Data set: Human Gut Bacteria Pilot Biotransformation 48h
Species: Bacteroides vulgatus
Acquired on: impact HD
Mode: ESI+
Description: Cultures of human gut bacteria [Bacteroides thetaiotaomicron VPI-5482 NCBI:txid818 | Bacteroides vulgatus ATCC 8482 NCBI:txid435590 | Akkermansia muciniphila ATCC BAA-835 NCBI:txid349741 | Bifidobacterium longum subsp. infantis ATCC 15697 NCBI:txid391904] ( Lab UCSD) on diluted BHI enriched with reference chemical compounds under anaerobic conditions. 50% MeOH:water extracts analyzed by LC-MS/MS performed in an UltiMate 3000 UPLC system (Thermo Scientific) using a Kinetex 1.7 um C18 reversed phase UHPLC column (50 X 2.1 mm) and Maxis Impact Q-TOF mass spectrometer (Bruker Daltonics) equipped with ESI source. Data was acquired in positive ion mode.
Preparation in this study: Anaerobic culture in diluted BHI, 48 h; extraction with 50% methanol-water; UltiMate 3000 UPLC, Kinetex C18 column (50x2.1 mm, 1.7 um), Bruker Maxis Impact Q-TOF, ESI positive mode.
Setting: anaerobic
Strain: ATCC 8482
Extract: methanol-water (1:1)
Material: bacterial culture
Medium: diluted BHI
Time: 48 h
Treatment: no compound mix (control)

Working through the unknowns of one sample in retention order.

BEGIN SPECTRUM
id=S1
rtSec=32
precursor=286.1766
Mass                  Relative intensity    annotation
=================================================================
70.0663               148
72.0817               225                   C4H10N+
84.0447               52                    C4H6NO+
84.0810               42                    C5H10N+
86.0961               72                    C5H12N+
110.0707              41                    C5H8N3+
116.0709              1000                  C5H10NO2+
117.0694              38
141.0635              33
143.1169              222
171.1138              46                    C8H15N2O2+
173.0927              36
187.1092              242
188.1113              48
211.1064              34
211.1418              40
END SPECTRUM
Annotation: Likely formula C13H23N3O4 ([M+H]+, ion C13H24N3O4+). Likely class: Carboxylic acids and derivatives. This scan alone may not settle the call. Confidence 0.93.
Ranked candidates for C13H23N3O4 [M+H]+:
  Ala-Val-Pro, CC(N)C(=O)NC(C(=O)N1CCCC1C(=O)O)C(C)C, p=46%
  Val-Ala-Pro, CC(NC(=O)C(N)C(C)C)C(=O)N1CCCC1C(=O)O, p=4%
  CC(C)CC(N)C(=O)NCC(=O)N1CCCC1C(=O)O, p=3%
  something else, p=47%

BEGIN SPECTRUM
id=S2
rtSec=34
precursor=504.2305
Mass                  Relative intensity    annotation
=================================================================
84.0453               258                   C4H6NO+
86.0974               296                   C5H12N+
101.0721              219
129.0665              113                   C5H9N2O2+
129.1022              98                    C6H13N2O+
131.1196              102
132.0672              165
134.0454              354
141.0680              107
143.0820              160                   C6H11N2O2+
173.0923              125                   C7H13N2O3+
181.1333              94                    C10H17N2O+
187.0730              89
197.1302              461
198.1176              114
199.0735              88
209.1244              115                   C6H17N4O4+
215.1396              868                   C10H19N2O3+
216.1408              108
225.1236              316                   C11H17N2O3+
230.1382              133                   C11H20NO4+
242.1501              117                   C11H20N3O3+
243.1357              109
244.0930              664                   C9H14N3O5+
245.0769              1000                  C9H13N2O6+
246.0768              99                    C13H12NO4+
262.1035              240                   C9H16N3O6+
279.1354              157
END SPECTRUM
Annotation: Likely formula C20H33N5O10 ([M+H]+, ion C20H34N5O10+). This scan alone may not settle the call. Confidence 0.90.
Ranked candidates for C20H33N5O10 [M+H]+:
  CC(C)CC(NC(=O)C(N)CCC(=O)O)C(=O)NC(CCC(N)=O)C(=O)NC(CC(=O)O)C(=O)O (in silico), p=10%
  something else, p=90%

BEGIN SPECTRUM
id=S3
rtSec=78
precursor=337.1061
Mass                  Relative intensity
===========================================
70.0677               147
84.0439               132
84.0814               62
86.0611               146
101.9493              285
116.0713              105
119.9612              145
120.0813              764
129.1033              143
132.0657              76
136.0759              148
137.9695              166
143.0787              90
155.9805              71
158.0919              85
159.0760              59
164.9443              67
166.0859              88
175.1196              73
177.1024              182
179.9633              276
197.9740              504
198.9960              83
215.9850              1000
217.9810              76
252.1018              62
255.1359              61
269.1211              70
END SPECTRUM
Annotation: By mass alone: 136.0759 C8H10NO+, 132.0657 C5H10NO3+, 120.0813 C8H10N+, 116.0713 C5H10NO2+, 84.0814 C5H10N+.

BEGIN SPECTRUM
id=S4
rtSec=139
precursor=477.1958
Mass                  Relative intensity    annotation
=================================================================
70.0650               118                   C4H8N+
86.0964               120                   C5H12N+
110.0704              190
116.0707              234                   C5H10NO2+
120.0807              132                   C8H10N+
127.0875              107                   C6H11N2O+
129.1024              243                   C6H13N2O+
138.0554              89                    C7H8NO2+
155.0808              197
156.0748              98                    C4H11N3NaO2+
171.0771              131                   C7H11N2O3+
187.1074              87                    C8H15N2O3+
201.1239              214                   C9H17N2O3+
215.1391              104                   C10H19N2O3+
229.1214              102                   C13H15N3O+•
235.0676              137                   C6H11N4O6+
237.1228              321                   C12H17N2O3+
244.1305              136
251.1404              120
263.0665              144                   C12H11N2O5+
268.1324              85
281.0753              185                   C10H14N2NaO6+
281.1469              82
299.1636              161                   C17H21N3O2+•
317.1656              78
378.1280              847                   C15H21N3NaO7+
379.1277              189
477.1943              1000                  C20H30N4NaO8+ (precursor)
END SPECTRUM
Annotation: Best ion formula, uncertain: C20H30N4NaO8+. Another ion of the same compound would help confirm this. Confidence 0.64.

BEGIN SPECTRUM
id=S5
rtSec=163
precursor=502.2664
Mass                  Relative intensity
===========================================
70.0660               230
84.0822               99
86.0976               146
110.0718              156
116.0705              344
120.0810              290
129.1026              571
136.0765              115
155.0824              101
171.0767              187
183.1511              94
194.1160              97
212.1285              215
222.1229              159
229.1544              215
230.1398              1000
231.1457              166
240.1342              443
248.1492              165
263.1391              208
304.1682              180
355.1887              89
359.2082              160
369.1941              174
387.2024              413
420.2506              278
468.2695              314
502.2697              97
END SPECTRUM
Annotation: By mass alone: 171.0767 C7H11N2O3+, 129.1026 C6H13N2O+, 120.0810 C8H10N+, 116.0705 C5H10NO2+, 110.0718 C5H8N3+.

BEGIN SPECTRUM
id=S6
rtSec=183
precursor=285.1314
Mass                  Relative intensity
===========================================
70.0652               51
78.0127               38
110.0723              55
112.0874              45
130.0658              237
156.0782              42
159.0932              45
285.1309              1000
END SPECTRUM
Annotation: By mass alone: 130.0658 C9H8N+, 112.0874 C5H10N3+, 70.0652 C4H8N+. Candidate ion formulas, none certain: C10H17N6O4+ (score 0.30, explains 77%).

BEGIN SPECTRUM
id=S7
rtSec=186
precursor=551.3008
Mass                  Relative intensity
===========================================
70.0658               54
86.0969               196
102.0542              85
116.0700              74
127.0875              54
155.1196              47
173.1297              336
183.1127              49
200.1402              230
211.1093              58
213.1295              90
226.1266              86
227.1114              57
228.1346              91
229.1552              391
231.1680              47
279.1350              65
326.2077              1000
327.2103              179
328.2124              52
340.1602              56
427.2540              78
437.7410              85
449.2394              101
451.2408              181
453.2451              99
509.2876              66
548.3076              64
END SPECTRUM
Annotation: By mass alone: 86.0969 C5H12N+, 70.0658 C4H8N+.

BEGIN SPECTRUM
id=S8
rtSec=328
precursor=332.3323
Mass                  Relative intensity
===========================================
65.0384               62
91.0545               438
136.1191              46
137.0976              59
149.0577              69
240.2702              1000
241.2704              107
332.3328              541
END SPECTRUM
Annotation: The ion is C23H42N+. This scan alone may not settle the call.

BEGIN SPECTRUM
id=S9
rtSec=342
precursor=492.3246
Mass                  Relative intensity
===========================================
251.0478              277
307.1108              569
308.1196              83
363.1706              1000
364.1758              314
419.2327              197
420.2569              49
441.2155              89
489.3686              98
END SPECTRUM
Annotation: Best ion formula, uncertain: C28H47NO4P+. The call may need more than this one scan.

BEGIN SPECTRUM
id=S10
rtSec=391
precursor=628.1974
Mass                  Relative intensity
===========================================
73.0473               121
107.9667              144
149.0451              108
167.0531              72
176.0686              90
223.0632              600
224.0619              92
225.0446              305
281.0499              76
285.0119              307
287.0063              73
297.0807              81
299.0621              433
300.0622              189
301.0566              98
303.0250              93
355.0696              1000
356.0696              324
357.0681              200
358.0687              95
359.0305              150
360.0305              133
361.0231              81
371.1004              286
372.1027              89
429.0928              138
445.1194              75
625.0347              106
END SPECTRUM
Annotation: Likely siloxane background ion. Confidence 0.95.
